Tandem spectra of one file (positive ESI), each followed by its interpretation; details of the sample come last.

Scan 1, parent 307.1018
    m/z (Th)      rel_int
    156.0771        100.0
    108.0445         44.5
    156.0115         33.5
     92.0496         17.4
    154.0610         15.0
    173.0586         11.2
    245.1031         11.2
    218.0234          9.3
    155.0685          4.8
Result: Fragments with one fitting formula: 156.0771 C6H10N3O2+, 154.0610 C6H8N3O2+, 108.0445 C6H6NO+, 92.0496 C6H6N+. No confident formula. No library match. Retention time: 4.5 min.

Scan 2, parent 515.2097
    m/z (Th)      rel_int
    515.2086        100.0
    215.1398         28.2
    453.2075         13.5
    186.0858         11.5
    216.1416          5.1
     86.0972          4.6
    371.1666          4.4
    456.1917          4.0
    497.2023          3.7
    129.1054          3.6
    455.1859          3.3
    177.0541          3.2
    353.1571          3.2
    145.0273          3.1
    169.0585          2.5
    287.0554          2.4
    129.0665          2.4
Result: Precursor loses C6H10O5 to 353.1571. Fragments with one fitting formula: 129.0665 C5H9N2O2+. No confident formula. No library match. Retention time: 3.6 min.

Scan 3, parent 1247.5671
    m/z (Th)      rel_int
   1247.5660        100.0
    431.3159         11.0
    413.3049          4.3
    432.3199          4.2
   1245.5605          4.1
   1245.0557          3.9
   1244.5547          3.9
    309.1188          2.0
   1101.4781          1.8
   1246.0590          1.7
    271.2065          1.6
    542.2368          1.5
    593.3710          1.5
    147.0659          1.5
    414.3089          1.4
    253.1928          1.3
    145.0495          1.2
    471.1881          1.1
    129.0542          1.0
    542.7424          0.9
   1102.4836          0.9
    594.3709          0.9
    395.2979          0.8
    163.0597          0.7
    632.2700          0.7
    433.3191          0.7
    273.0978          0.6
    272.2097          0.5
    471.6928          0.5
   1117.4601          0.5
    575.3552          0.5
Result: Likely CC1OC(OC2C(CO)OC(OC3CCC4(C)C(=CCC5C4CCC4(C)C5CC5OC6(CCC(C)(COC7OC(CO)C(O)C(O)C7O)O6)C(C)C54)C3)C(OC3OC(CO)C(O)C(OC4OC(CO)C(O)C(O)C4O)C3O)C2O)C(O)C(O)C1O or a close isomer (C57H92O28, [M+Na]+). Likely class: Steroids and steroid derivatives. Retention time: 4.9 min.
Peak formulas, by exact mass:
- m/z 129.0542 C6H9O3+
- m/z 145.0495 C6H9O4+
- m/z 147.0659 C6H11O4+
- m/z 163.0597 C6H11O5+
- m/z 271.2065 C19H27O+
- m/z 273.0978 C12H17O7+
- m/z 309.1188 C12H21O9+
- m/z 413.3049 C27H41O3+
- m/z 431.3159 C27H43O4+
- m/z 471.1881 C22H31O11+
- m/z 1247.5660 precursor
Chance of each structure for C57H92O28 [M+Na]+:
- Avenacoside B, CC1OC(OC2C(OC3CCC4(C)C(=CCC5C4CCC4(C)C5CC5OC6(CCC(C)(COC7OC(CO)C(O)C(O)C7O)O6)C(C)C54)C3)OC(CO)C(OC3OC(CO)C(O)C(OC4OC(CO)C(O)C(O)C4O)C3O)C2O)C(O)C(O)C1O 0.11
- CC1OC(OC2C(CO)OC(OC3CCC4(C)C(=CCC5C4CCC4(C)C5CC5OC6(CCC(C)(COC7OC(CO)C(O)C(O)C7O)O6)C(C)C54)C3)C(OC3OC(CO)C(O)C(OC4OC(CO)C(O)C(O)C4O)C3O)C2O)C(O)C(O)C1O 0.10
- CC1OC(OCC2OC(OC3CCC4(C)C(=CCC5C4CCC4(C)C5CC5OC6(CCC(C)(COC7OC(CO)C(O)C(O)C7O)O6)C(C)C54)C3)C(OC3OC(CO)C(O)C(OC4OC(CO)C(O)C(O)C4O)C3O)C(O)C2O)C(O)C(O)C1O 0.08
- CC1OC(OC2C(CO)OC(OC3C(OC4CCC5(C)C(=CCC6C5CCC5(C)C6CC6OC7(CCC(C)(COC8OC(CO)C(O)C(O)C8O)O7)C(C)C65)C4)OC(CO)C(O)C3O)C(O)C2OC2OC(CO)C(O)C(O)C2O)C(O)C(O)C1O 0.03
- other 0.68

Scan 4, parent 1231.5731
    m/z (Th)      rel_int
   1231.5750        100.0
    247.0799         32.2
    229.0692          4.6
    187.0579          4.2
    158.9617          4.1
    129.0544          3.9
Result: Tentative composition C57H92NaO27+. Retention time: 5.1 min.
Peak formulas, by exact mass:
- m/z 129.0544 C6H9O3+
- m/z 187.0579 C6H12NaO5+
- m/z 229.0692 C8H14NaO6+
- m/z 247.0799 C8H16NaO7+
- m/z 1231.5750 precursor
Chance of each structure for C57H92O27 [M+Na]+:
- CC1CCC2(OC1)OC1CC3C4CC=C5CC(OC6OC(CO)C(OC7OC(CO)C(O)C(OC8OC(COC9OC(CO)C(O)C(O)C9O)C(O)C(O)C8O)C7O)C(O)C6OC6OC(C)C(O)C(O)C6O)CCC5(C)C4CCC3(C)C1C2C 0.22
- other 0.78

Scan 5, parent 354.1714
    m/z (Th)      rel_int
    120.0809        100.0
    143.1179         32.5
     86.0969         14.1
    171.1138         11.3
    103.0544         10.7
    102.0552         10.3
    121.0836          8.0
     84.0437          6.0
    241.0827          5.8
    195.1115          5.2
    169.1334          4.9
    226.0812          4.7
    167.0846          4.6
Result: Fragments with one fitting formula: 143.1179 C7H15N2O+, 120.0809 C8H10N+, 103.0544 C8H7+, 102.0552 C4H8NO2+, 86.0969 C5H12N+. No confident formula. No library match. Retention time: 3.6 min.

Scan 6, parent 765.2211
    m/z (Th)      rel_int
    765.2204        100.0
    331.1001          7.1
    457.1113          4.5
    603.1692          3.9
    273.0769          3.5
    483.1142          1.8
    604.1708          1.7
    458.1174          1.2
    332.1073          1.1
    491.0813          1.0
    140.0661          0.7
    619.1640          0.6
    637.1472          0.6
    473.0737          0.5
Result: Tentatively CC1OC(OC2C(Oc3cc(O)c4c(c3)OC(c3ccc(OC5OC(CO)C(O)C(O)C5O)cc3)CC4=O)OC(CO)C(O)C2O)C(O)C(O)C1O or a related isomer (C33H42O19, [M+Na]+). Likely class: Flavonoids. Retention time: 3.6 min.
Peak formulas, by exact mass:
- m/z 273.0769 C15H13O5+
- m/z 331.1001 C12H20NaO9+
- m/z 457.1113 C21H22NaO10+
- m/z 483.1142 C21H23O13+
- m/z 603.1692 C27H32NaO14+
- m/z 619.1640 C27H32NaO15+
- m/z 765.2204 precursor
Chance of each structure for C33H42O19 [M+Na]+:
- CC1OC(OC2C(Oc3cc(O)c4c(c3)OC(c3ccc(OC5OC(CO)C(O)C(O)C5O)cc3)CC4=O)OC(CO)C(O)C2O)C(O)C(O)C1O 0.08
- CC1OC(OCC2OC(Oc3cc(O)c4c(c3)OC(c3ccc(OC5OC(CO)C(O)C(O)C5O)cc3)CC4=O)C(O)C(O)C2O)C(O)C(O)C1O 0.05
- other 0.87

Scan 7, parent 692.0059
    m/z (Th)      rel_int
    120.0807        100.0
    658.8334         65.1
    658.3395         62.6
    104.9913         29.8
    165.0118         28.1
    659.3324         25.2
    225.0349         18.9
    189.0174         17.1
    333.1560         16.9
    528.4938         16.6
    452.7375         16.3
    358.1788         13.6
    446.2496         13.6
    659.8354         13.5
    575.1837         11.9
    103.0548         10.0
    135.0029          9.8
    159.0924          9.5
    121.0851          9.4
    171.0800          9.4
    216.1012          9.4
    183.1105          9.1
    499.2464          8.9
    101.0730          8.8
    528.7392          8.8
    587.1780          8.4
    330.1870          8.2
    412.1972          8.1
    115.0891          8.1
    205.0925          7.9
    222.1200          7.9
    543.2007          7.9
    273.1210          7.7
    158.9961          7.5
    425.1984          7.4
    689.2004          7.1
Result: Fragments with one fitting formula: 159.0924 C10H11N2+, 120.0807 C8H10N+, 103.0548 C8H7+. No confident formula. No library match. Retention time: 3.9 min.

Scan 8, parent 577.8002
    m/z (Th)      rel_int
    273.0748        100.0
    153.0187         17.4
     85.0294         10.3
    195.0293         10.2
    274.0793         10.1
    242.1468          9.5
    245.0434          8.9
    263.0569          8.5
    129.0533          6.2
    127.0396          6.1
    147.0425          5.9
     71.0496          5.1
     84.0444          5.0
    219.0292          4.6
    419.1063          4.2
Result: Fragments with one fitting formula: 127.0396 C6H7O3+, 71.0496 C4H7O+. No confident formula. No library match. Retention time: 3.6 min.

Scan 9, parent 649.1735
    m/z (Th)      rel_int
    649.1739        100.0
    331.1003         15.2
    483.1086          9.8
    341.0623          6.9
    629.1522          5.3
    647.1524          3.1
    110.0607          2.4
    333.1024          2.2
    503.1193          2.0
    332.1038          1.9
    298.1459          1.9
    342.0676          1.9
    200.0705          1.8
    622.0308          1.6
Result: Composition C28H34NaO16+; not identified further. Another ion of the same compound would help confirm this. Retention time: 3.5 min.

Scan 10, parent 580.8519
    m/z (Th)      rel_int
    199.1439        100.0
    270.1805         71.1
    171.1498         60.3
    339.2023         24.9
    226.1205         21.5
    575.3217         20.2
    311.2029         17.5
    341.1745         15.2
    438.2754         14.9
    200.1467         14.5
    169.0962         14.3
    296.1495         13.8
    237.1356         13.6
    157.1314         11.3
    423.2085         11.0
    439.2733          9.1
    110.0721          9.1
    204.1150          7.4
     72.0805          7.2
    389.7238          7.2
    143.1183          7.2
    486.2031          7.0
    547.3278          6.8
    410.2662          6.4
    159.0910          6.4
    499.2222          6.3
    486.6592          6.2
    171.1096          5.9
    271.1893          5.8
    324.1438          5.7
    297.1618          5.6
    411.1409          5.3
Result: Fragments with one fitting formula: 171.1498 C9H19N2O+, 143.1183 C7H15N2O+, 72.0805 C4H10N+. No confident formula. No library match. Retention time: 4.6 min.

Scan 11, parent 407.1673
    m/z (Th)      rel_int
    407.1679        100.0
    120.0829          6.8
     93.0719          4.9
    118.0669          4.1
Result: Tentative composition C19H28NaO8+. Another ion of the same compound would help confirm this. Retention time: 3.7 min.

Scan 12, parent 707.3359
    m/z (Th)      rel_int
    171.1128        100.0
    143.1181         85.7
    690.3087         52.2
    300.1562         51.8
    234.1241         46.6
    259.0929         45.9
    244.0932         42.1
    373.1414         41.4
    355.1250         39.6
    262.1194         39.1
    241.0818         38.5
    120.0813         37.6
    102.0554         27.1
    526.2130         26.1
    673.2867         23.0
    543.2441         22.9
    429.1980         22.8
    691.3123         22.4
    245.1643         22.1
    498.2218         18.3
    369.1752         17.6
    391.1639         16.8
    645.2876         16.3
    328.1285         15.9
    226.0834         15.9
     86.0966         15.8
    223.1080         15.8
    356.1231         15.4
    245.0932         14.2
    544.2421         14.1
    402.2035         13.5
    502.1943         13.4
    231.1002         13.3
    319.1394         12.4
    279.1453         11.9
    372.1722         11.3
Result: Precursor loses NH3 to 690.3087. Ranked ion formulas (unconfirmed): C30H51N4O15+ 0.60. Under C30H51N4O15+: peaks explained: 690.3087 C30H48N3O15+, 645.2876 C29H45N2O14+, 526.2130 C21H36NO14+, 502.1943 C22H32NO12+, 369.1752 C15H29O10+, 356.1231 C18H18N3O5+, 328.1285 C17H18N3O4+, 300.1562 C13H22N3O5+, 279.1453 C13H19N4O3+, 262.1194 C13H16N3O3+, 259.0929 C10H15N2O6+, 245.1643 C15H21N2O+, 245.0932 C13H13N2O3+, 244.0932 C9H14N3O5+, 241.0818 C10H13N2O5+, 234.1241 C12H16N3O2+, 223.1080 C11H15N2O3+, 171.1128 C8H15N2O2+, 143.1181 C7H15N2O+, 120.0813 C8H10N+, 102.0554 C4H8NO2+, 86.0966 C5H12N+. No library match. Retention time: 3.6 min.

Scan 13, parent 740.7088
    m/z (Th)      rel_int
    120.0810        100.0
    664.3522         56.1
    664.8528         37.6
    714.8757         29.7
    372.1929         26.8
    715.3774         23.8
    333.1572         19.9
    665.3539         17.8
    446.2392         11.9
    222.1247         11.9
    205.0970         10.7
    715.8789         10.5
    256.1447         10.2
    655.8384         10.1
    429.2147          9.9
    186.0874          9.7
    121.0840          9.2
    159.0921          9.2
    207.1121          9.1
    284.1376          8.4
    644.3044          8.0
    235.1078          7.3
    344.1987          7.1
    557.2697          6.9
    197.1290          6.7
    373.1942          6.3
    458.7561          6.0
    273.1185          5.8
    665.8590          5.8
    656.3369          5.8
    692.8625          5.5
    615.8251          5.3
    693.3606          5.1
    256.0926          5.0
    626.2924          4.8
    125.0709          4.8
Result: Fragments with one fitting formula: 159.0921 C10H11N2+, 120.0810 C8H10N+. No confident formula. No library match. Retention time: 4.6 min.

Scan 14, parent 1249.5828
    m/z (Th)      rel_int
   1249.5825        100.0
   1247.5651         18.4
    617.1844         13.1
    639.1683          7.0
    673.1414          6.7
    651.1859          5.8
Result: Composition C57H94NaO28+; not identified further. Another ion of the same compound would help confirm this. Retention time: 4.6 min.

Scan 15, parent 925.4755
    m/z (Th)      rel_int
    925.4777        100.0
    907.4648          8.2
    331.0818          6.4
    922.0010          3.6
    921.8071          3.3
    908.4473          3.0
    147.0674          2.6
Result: Tentative composition C45H74NaO18+. This scan alone may not settle the call. Retention time: 4.8 min.
Peak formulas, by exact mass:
- m/z 331.0818 C17H15O7+
- m/z 907.4648 C45H72NaO17+ (loss of H2O)
- m/z 925.4777 precursor

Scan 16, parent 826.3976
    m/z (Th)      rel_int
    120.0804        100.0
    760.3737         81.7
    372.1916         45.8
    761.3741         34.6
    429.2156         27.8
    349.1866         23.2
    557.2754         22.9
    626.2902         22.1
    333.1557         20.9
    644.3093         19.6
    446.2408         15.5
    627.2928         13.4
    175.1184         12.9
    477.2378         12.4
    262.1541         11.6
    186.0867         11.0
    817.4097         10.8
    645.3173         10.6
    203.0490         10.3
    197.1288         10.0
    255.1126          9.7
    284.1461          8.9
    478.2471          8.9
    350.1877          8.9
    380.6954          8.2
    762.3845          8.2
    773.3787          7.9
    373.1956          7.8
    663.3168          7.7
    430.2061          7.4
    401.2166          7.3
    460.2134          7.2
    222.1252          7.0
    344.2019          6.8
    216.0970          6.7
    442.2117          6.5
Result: Fragments with one fitting formula: 120.0804 C8H10N+. No confident formula. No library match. Retention time: 4.7 min.

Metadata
Source given for the study: food metagenome
Acquired on: maXis
Run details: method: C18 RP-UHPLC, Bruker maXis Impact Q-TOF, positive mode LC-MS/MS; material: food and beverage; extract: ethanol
Data set: Global Foodomics dataset 3500
